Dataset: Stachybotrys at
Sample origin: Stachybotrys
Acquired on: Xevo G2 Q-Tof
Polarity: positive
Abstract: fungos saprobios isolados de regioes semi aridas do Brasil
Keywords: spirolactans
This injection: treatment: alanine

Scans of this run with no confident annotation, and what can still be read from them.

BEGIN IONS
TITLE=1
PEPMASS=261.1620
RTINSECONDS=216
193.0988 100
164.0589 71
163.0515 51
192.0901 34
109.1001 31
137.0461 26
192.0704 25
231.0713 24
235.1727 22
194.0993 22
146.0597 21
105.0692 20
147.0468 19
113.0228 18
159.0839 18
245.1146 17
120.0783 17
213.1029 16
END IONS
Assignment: Ion C15H21N2O2+, likely [M+H]+ of C15H20N2O2; structure open.

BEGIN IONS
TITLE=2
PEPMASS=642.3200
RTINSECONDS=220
642.3131 100 C31H48NO13+ (precursor)
492.2613 28
284.0769 25 C12H14NO7+
510.2702 15 C26H40NO9+
474.2472 13 C26H36NO7+
493.2640 9
302.0898 8
286.0899 8 C12H16NO7+
401.2430 6
285.0781 6
333.1599 6
303.0902 5 C9H19O11+
377.1918 4
475.2508 4
379.1186 4
624.3111 4
494.2575 4 C22H40NO11+
287.0950 4 C9H19O10+
END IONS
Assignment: Ion formula probably C31H48NO13+. A better scan would help confirm this.

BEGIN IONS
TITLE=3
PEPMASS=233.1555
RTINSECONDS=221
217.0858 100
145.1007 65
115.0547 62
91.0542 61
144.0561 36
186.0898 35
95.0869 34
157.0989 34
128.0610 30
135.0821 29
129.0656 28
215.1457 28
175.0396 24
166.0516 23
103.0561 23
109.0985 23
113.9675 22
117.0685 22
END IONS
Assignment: Ion formula C15H21O2+; adduct and structure open.

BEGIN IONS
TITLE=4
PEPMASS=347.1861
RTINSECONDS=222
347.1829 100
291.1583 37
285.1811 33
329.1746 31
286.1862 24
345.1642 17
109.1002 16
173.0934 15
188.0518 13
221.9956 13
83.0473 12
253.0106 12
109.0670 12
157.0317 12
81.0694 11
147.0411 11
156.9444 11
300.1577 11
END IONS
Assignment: Ion formula probably C18H28NaO5+.

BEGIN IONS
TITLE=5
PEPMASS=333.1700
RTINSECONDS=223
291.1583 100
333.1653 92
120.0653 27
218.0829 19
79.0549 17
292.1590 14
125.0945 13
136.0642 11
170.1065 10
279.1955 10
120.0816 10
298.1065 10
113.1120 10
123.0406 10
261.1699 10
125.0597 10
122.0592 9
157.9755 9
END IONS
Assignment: Small ions: 120.0816 C8H10N+, 120.0653 C4H10NO3+, 79.0549 C6H7+.

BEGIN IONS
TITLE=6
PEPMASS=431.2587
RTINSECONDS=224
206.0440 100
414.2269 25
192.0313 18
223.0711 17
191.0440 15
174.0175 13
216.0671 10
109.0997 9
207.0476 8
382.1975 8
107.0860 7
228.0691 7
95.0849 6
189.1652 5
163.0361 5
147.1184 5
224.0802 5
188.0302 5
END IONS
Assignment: Neutral losses: NH3 to 414.2269. Small ions: 107.0860 C8H11+, 95.0849 C7H11+.

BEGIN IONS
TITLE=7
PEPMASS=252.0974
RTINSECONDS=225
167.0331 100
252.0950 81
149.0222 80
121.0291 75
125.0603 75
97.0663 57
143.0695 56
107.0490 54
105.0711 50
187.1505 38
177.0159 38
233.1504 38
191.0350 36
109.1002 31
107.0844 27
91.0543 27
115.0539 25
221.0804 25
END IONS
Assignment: Ion formula probably C13H15O5+. The selected precursor is its M+1 isotope peak.

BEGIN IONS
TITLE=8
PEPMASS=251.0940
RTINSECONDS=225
251.0906 100 C13H15O5+ (precursor)
167.0329 30 C8H7O4+ loss of C5H8O
121.0284 30 C7H5O2+
143.0693 16 C7H11O3+
149.0225 15 C8H5O3+
97.0653 14 C6H9O+
233.0774 13
107.0858 13 C8H11+
105.0698 12 C8H9+
91.0540 12 C7H7+
177.0188 9 C9H5O4+ loss of C4H10O
109.0656 9 C7H9O+
107.0485 8 C7H7O+
145.0656 8 C10H9O+
79.0561 8
119.0841 7
187.1481 7
147.1154 7
END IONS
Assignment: Ion formula probably C13H15O5+.

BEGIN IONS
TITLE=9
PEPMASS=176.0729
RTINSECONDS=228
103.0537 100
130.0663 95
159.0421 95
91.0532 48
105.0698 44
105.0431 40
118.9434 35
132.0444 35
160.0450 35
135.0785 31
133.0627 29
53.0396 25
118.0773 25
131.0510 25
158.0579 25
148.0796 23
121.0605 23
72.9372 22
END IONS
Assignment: Ion C10H10NO2+, likely [M+H]+ of C10H9NO2; structure open.

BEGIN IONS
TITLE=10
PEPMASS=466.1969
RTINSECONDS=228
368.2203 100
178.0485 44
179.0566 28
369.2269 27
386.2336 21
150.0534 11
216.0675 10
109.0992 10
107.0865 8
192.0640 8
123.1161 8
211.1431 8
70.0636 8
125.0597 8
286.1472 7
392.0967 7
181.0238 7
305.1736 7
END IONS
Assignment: Neutral losses: SO3 to 386.2336. Small ions: 123.1161 C9H15+.

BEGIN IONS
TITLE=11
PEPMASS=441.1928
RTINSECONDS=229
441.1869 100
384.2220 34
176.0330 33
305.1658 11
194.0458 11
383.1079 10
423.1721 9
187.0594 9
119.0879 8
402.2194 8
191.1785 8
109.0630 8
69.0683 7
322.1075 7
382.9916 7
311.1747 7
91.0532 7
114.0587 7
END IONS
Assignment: No confident match or formula.

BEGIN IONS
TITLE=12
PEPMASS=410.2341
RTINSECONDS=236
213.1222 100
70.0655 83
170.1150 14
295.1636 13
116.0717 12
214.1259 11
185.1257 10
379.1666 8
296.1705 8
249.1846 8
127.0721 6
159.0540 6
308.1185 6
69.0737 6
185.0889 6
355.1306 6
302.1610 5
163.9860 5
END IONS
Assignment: Small ions: 70.0655 C4H8N+. Possible markers: 70.0655 (proline immonium).

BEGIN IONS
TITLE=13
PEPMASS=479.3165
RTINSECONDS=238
479.3104 100 C26H43N2O6+ (precursor)
251.1651 14 C15H23O3+
116.0714 13 C5H10NO2+
461.2976 13 C26H41N2O5+ loss of H2O
145.1036 13
183.1459 12
229.1544 12 C11H21N2O3+
366.2252 12 C20H32NO5+
211.1415 12
443.2952 12
173.1301 10
384.2147 9 C23H30NO4+ loss of C3H13NO2
119.0844 9 C9H11+
143.0716 9 C10H9N+•
187.1475 9 C14H19+
215.1426 9 C15H19O+
403.2618 9
143.0863 8 C11H11+
END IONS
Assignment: Ion formula probably C26H43N2O6+.

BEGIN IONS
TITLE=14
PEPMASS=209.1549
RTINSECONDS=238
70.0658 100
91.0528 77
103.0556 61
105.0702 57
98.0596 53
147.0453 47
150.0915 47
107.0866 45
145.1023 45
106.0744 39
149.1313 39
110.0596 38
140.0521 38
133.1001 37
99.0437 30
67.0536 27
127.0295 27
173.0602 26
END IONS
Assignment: Neutral losses: C2H4O2 to 149.1313. Small ions: 105.0702 C8H9+, 67.0536 C5H7+.

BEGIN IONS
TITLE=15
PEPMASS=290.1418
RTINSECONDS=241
178.0502 100 C9H8NO3+
107.0850 36 C8H11+
220.0887 31 C16H12O+•
179.0516 18
91.0533 17 C7H7+
290.1389 16 C16H20NO4+ (precursor)
109.0999 16 C8H13+
69.0697 15 C5H9+
105.0710 14
156.0930 13 C12H12+•
81.0685 13
159.0747 12
77.0375 12 C6H5+
131.0852 12 C10H11+
243.1742 11
129.0701 11 C10H9+
173.1333 11
110.0587 11 C6H8NO+
END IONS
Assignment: Ion C16H20NO4+, likely [M+H]+ of C16H19NO4; structure open.

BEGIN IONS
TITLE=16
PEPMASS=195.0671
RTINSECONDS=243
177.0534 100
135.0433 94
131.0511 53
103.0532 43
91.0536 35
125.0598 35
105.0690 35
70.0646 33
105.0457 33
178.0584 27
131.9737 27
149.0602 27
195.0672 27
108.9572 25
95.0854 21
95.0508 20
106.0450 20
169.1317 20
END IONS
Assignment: Neutral losses: H2O to 177.0534, CH2O2 to 149.0602, C2H4O2 to 135.0433. Small ions: 125.0598 C7H9O2+, 105.0690 C8H9+, 91.0536 C7H7+. Possible markers: 91.0536 (benzyl or tropylium).

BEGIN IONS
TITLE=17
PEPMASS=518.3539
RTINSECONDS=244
251.1644 100 C15H23O3+
233.1538 38 C15H21O2+
268.1906 35 C15H26NO3+
107.0853 14 C8H11+
215.1427 12 C15H19O+
109.1016 12 C8H13+
252.1677 10
205.1585 9 C14H21O+
187.1499 9
97.0655 7 C6H9O+
267.1573 7 C15H23O4+
269.1958 6
234.1570 6
119.0841 6
197.1336 5
143.0702 5 C7H11O3+
121.1009 4 C9H13+
171.1164 4 C13H15+
END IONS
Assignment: Ion formula probably C30H48NO6+.

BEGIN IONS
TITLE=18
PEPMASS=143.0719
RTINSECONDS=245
68.9971 100 C3HO2+ loss of C4H10O
97.0650 47 C6H9O+ loss of CH2O2
79.0538 24 C6H7+ loss of CH2O2 + H2O
105.0480 14
51.0237 13 C4H3+ loss of C3H8O3
98.0682 12
69.9992 11
85.0510 9
106.0510 8
50.0145 8
71.0493 8 C4H7O+ loss of C3H4O2
128.0612 7
115.0549 7
121.9643 7
77.0393 6 C6H5+ loss of CH6O3
125.0581 5
69.0702 4 C5H9+ loss of C2H2O3
112.9670 4
END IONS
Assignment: Ion C7H11O3+, likely [M+H]+ of C7H10O3; structure open.

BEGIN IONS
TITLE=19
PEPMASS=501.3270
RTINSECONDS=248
143.0702 100 C7H11O3+
233.1535 67 C15H21O2+
501.3212 55 C30H45O6+ (precursor)
251.1644 54 C15H23O3+
125.0596 42 C7H9O2+
109.1011 33 C8H13+
215.1428 33 C15H19O+
109.0647 33 C7H9O+
107.0856 30 C8H11+
187.1477 25 C14H19+
97.0648 25 C6H9O+
125.0960 21 C8H13O+
81.0695 17 C6H9+
145.1007 14 C11H13+
127.0750 14 C7H11O2+
171.1167 12 C13H15+
161.1320 12 C12H17+
119.0854 12 C9H11+
END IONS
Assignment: Ion formula probably C30H45O6+.

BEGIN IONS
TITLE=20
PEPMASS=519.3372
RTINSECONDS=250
143.0701 100 C7H11O3+
273.1463 50 C17H21O3+
125.0597 36 C7H9O2+
233.1537 35 C15H21O2+
109.0647 31 C7H9O+
251.1644 30 C15H23O3+
125.0958 21 C8H13O+
109.1010 20 C8H13+
107.0853 18 C8H11+
215.1433 17 C15H19O+
97.0649 15 C6H9O+
279.1430 14 C12H23O7+
127.0751 12 C7H11O2+
187.1482 10 C14H19+
81.0700 10 C6H9+
207.1378 9 C13H19O2+
161.1322 9 C12H17+
270.1375 9
END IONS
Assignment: Ion formula probably C30H47O7+. This ion alone may not settle the call.

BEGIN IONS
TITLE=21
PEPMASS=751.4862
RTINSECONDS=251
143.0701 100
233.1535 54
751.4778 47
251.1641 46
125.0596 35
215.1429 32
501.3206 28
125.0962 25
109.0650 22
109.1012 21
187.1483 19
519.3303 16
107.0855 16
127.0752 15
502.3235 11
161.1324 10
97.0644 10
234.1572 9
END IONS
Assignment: Small ions: 161.1324 C12H17+, 109.1012 C8H13+, 109.0650 C7H9O+, 107.0855 C8H11+.

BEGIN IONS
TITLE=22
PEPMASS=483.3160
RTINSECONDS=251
143.0702 100 C7H11O3+
125.0595 41 C7H9O2+
233.1532 30 C15H21O2+
125.0959 28 C8H13O+
107.0854 28 C8H11+
97.0646 28 C6H9O+
109.0644 25 C7H9O+
215.1432 23 C15H19O+
109.1014 21 C8H13+
251.1642 19 C15H23O3+
187.1472 15 C14H19+
81.0696 12 C6H9+
127.0748 10 C7H11O2+
191.1428 9 C13H19O+
161.1327 9 C12H17+
197.1337 8
145.1007 8 C11H13+
121.1014 8 C9H13+
END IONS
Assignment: Ion formula probably C30H43O5+. This ion alone may not settle the call.

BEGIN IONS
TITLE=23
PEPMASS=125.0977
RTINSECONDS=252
105.0434 100
79.0537 87 C6H7+ loss of C2H6O
81.0703 76 C6H9+ loss of C2H4O
91.0540 64 C7H7+ loss of CH6O
107.0862 47 C8H11+ loss of H2O
125.0956 39 C8H13O+ (precursor)
109.0650 37 C7H9O+ loss of CH4
68.9966 37
97.0649 36 C6H9O+ loss of C2H4
53.0381 26 C4H5+ loss of C4H8O
95.0494 26 C6H7O+ loss of C2H6
69.0702 24 C5H9+ loss of C3H4O
94.0405 23
67.0560 20
51.0221 18 C4H3+ loss of C4H10O
107.0500 18
55.0170 15 C3H3O+ loss of C5H10
81.0323 15 C5H5O+ loss of C3H8
END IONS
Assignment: Ion formula C8H13O+; adduct and structure open.

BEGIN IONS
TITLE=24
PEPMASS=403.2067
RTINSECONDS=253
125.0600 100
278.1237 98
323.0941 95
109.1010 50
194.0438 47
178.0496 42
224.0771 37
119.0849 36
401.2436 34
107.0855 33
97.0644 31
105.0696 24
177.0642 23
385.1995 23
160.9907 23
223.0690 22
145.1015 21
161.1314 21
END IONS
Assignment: Small ions: 145.1015 C11H13+, 125.0600 C7H9O2+, 119.0849 C9H11+, 109.1010 C8H13+, 107.0855 C8H11+, 105.0696 C8H9+.

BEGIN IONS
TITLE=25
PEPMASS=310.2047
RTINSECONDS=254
143.0699 100 C7H11O3+
125.0594 58 C7H9O2+
97.0648 32 C6H9O+
81.0697 27 C6H9+
125.0952 26 C8H13O+
109.1009 26 C8H13+
107.0853 25 C8H11+
233.1534 24 C15H21O2+ loss of C2H7NO2
109.0644 19 C7H9O+
105.0697 18 C8H9+
215.1412 15 C15H19O+ loss of C2H9NO3
79.0540 14 C6H7+
127.0745 14 C7H11O2+
144.0740 13
119.0851 11 C9H11+
187.1487 11 C14H19+
107.0492 10 C7H7O+
121.1020 9 C9H13+
END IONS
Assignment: Ion C17H28NO4+, likely [M+NH4]+ of C17H24O4; structure open.
